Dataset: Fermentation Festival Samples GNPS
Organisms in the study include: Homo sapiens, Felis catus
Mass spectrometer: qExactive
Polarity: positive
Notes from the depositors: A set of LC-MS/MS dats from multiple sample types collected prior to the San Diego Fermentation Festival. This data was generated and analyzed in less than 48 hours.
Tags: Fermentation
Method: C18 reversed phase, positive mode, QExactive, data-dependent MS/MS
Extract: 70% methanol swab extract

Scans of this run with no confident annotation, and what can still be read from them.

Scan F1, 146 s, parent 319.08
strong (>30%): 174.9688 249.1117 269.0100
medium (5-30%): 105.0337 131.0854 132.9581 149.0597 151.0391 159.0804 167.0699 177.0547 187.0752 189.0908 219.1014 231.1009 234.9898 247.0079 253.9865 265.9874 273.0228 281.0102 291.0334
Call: Reads as calcium adduct ion (CaC10H19N2O7+).

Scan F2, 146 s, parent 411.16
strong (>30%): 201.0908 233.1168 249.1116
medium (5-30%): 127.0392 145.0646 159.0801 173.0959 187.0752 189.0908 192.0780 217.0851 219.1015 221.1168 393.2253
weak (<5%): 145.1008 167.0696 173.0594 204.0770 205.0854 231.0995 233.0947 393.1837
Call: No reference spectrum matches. No confident formula. Low-mass fragments fit 127.0392 C6H7O3+.

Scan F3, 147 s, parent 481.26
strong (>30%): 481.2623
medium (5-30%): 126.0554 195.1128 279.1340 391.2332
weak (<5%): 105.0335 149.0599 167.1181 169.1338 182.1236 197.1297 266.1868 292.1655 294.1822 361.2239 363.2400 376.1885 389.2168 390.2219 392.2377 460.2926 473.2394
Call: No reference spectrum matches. No confident formula. Low-mass fragments fit 169.1338 C9H17N2O+, 167.1181 C9H15N2O+, 126.0554 C6H8NO2+.

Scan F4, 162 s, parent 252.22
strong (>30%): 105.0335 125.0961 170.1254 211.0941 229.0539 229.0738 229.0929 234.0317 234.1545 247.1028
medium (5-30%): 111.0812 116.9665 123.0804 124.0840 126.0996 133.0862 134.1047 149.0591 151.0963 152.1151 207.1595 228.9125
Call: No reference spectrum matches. No confident formula.

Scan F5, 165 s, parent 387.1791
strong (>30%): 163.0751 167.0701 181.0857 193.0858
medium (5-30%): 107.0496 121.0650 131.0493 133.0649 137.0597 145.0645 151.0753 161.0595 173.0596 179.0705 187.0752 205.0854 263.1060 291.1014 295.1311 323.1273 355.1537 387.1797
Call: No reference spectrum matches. No confident formula. Low-mass fragments fit 121.0650 C8H9O+, 107.0496 C7H7O+.

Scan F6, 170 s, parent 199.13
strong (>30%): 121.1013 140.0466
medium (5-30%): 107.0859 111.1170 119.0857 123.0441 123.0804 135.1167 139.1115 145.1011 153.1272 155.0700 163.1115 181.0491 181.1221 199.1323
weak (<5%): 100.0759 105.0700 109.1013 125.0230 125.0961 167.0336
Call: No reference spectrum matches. No confident formula.

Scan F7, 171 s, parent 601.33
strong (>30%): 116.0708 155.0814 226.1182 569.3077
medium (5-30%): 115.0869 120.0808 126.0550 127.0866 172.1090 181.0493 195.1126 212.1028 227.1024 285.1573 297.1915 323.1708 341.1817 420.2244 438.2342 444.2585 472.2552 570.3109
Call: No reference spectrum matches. No confident formula. Low-mass fragments fit 127.0866 C6H11N2O+, 126.0550 C6H8NO2+, 120.0808 C8H10N+, 116.0708 C5H10NO2+, 115.0869 C5H11N2O+.

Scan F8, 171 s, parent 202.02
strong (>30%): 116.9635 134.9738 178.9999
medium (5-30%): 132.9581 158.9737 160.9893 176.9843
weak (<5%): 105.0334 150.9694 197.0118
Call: Reads as inorganic or metal-containing ion.

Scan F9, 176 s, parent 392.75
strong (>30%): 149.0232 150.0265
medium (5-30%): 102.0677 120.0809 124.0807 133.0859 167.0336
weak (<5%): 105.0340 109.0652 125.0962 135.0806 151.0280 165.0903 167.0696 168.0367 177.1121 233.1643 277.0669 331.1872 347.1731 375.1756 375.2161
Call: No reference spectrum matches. No confident formula. Low-mass fragments fit 133.0859 C6H13O3+, 120.0809 C8H10N+. Often a marker: 133.0859 (polyethylene glycol unit); isomers are possible.

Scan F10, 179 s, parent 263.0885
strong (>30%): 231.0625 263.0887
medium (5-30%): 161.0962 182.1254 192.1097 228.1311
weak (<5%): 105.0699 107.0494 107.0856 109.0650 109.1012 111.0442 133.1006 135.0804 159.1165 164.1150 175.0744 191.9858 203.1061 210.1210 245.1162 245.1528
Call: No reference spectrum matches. No confident formula.

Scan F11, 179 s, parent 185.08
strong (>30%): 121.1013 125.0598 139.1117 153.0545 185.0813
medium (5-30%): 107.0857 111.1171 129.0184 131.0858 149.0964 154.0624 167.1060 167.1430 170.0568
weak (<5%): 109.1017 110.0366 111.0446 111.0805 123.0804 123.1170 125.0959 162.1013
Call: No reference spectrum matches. No confident formula. Low-mass fragments fit 131.0858 C10H11+, 125.0598 C7H9O2+, 107.0857 C8H11+.

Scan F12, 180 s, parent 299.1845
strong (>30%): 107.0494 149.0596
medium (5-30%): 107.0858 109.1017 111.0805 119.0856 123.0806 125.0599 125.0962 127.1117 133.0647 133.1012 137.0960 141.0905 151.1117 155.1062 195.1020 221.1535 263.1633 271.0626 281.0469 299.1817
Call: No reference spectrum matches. No confident formula. Low-mass fragments fit 151.1117 C10H15O+, 133.1012 C10H13+, 127.1117 C8H15O+, 125.0962 C8H13O+, 125.0599 C7H9O2+, 123.0806 C8H11O+, 119.0856 C9H11+, 111.0805 C7H11O+, 109.1017 C8H13+, 107.0858 C8H11+, 107.0494 C7H7O+.

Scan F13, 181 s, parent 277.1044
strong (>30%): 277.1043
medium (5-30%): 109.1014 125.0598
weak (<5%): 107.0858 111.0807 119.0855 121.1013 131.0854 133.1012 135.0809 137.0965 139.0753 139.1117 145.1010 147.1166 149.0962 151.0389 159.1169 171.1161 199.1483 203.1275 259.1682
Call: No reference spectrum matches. No confident formula. Low-mass fragments fit 171.1161 C13H15+, 149.0962 C10H13O+, 147.1166 C11H15+, 145.1010 C11H13+, 139.1117 C9H15O+, 137.0965 C9H13O+, 135.0809 C9H11O+, 133.1012 C10H13+, 131.0854 C10H11+, 125.0598 C7H9O2+, 121.1013 C9H13+, 119.0855 C9H11+, 111.0807 C7H11O+, 109.1014 C8H13+, 107.0858 C8H11+.

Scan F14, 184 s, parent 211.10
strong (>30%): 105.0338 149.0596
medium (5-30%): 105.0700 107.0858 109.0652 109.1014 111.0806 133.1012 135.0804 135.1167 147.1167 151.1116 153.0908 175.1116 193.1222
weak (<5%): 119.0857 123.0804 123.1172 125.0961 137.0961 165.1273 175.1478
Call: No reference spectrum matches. No confident formula. Low-mass fragments fit 147.1167 C11H15+, 135.1167 C10H15+, 133.1012 C10H13+, 109.1014 C8H13+, 107.0858 C8H11+, 105.0700 C8H9+.

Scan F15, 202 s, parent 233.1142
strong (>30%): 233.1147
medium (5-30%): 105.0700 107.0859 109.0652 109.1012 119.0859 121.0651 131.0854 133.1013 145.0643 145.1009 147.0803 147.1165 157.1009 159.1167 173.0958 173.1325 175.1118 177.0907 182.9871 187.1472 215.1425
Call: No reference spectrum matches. No confident formula. Low-mass fragments fit 147.1165 C11H15+, 133.1013 C10H13+, 121.0651 C8H9O+, 119.0859 C9H11+, 109.1012 C8H13+, 109.0652 C7H9O+, 107.0859 C8H11+, 105.0700 C8H9+.

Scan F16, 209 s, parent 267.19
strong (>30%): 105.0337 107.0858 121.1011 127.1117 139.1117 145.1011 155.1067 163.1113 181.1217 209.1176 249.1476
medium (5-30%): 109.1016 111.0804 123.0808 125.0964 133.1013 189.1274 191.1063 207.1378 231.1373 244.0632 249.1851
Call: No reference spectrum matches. No confident formula. Low-mass fragments fit 133.1013 C10H13+, 121.1011 C9H13+, 109.1016 C8H13+, 107.0858 C8H11+.

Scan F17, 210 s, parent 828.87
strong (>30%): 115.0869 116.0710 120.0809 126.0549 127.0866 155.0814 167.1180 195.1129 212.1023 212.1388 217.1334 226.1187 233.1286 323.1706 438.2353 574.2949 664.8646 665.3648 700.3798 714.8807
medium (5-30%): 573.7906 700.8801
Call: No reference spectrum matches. No confident formula. Low-mass fragments fit 167.1180 C9H15N2O+, 127.0866 C6H11N2O+, 120.0809 C8H10N+, 116.0710 C5H10NO2+, 115.0869 C5H11N2O+. Often a marker: 120.0809 (phenylalanine immonium); isomers are possible.

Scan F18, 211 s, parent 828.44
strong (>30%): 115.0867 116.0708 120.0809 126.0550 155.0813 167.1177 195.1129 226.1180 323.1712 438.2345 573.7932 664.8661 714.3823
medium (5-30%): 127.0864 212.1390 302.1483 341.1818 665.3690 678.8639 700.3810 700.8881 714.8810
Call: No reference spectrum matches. No confident formula. Low-mass fragments fit 126.0550 C6H8NO2+, 120.0809 C8H10N+, 116.0708 C5H10NO2+, 115.0867 C5H11N2O+. Often a marker: 120.0809 (phenylalanine immonium); isomers are possible.

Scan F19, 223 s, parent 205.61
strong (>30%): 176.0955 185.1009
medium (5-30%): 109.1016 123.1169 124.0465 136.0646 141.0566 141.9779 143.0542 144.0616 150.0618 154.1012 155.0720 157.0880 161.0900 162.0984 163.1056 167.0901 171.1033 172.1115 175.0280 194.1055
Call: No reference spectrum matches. No confident formula.

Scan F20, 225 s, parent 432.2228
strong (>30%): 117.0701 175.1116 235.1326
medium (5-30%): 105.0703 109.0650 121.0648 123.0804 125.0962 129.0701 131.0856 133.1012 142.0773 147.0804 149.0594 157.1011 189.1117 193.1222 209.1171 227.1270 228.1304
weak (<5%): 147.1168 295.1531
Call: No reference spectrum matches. No confident formula. Low-mass fragments fit 157.1011 C12H13+, 133.1012 C10H13+, 131.0856 C10H11+, 129.0701 C10H9+, 125.0962 C8H13O+, 123.0804 C8H11O+, 121.0648 C8H9O+, 117.0701 C9H9+, 109.0650 C7H9O+, 105.0703 C8H9+.

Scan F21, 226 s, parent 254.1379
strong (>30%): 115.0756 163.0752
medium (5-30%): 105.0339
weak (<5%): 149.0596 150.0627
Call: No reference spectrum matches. No confident formula. Low-mass fragments fit 115.0756 C6H11O2+.

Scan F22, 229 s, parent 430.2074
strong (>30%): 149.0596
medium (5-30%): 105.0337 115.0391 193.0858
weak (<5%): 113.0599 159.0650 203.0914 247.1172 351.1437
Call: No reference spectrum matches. No confident formula. Low-mass fragments fit 115.0391 C5H7O3+.
